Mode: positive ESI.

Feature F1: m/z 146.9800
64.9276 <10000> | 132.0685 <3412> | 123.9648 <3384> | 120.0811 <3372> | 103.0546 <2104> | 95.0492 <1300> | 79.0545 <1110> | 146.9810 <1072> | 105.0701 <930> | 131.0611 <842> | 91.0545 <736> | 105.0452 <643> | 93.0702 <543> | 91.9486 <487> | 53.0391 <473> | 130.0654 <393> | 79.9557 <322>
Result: Likely inorganic or metal-containing ion. A better scan would help confirm this. (p = 0.78) The spectrum may be mixed. RT 356 s. Energy setting: 53.

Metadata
Source: Rattus norvegicus
MS platform: Thermo Q Exactive Orbitrap
Study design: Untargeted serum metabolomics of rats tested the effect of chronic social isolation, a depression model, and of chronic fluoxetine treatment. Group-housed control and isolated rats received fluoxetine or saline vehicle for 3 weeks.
Material: serum
Time: 3 weeks treatment
Health: control (group housed)
Treatment: vehicle (saline)
Run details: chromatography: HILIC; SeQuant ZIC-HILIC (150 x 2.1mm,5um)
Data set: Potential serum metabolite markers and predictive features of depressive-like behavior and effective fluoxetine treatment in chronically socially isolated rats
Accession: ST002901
